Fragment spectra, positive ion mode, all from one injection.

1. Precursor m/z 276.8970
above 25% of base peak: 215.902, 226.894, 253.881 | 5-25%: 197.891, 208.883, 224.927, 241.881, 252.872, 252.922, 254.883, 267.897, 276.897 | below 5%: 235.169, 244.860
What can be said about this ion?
Likely inorganic or metal-containing ion. (p = 0.80). RT = 13.7 min

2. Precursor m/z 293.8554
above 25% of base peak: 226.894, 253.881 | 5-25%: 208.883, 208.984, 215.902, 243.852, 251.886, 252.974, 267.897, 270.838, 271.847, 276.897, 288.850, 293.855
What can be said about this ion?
Likely inorganic or metal-containing ion. (p = 0.80). RT = 13.6 min

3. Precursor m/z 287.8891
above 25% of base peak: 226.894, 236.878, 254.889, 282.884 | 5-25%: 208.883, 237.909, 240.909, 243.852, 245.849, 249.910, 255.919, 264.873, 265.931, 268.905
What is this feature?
Likely inorganic or metal-containing ion. (p = 0.80). RT = 13.7 min

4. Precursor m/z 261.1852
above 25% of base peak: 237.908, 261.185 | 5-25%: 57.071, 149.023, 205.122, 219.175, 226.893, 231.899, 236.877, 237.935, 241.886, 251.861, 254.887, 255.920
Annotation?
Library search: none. No formula scored well. Neutral losses: C2H2O to 219.175, C4H8 to 205.122. By mass alone: 57.071 C4H9+. RT = 13.6 min

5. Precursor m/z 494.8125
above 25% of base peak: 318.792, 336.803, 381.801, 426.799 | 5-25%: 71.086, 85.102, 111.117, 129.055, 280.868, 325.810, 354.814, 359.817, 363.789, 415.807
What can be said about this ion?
Likely inorganic or metal-containing ion. (p = 0.80). RT = 13.6 min

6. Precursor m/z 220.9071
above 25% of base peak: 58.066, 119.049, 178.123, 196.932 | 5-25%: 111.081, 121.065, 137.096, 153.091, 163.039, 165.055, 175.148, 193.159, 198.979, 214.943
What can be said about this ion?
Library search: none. No formula scored well. RT = 13.7 min

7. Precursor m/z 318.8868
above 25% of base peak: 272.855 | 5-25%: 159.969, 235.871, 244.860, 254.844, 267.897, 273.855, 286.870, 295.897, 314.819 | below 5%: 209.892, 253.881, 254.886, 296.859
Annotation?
Likely inorganic or metal-containing ion. (p = 0.80). RT = 13.7 min

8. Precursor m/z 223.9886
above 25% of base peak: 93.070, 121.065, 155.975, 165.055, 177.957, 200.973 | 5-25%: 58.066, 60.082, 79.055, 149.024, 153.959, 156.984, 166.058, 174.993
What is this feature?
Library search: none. No formula scored well. RT = 13.6 min

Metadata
Species: Mus musculus
Mass spectrometer: Q Exactive Plus
Study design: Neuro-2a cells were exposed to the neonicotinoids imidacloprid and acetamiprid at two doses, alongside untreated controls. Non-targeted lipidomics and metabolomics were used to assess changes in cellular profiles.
Run details: material: cells; treatment: acetamiprid; strain: Neuro-2a
Data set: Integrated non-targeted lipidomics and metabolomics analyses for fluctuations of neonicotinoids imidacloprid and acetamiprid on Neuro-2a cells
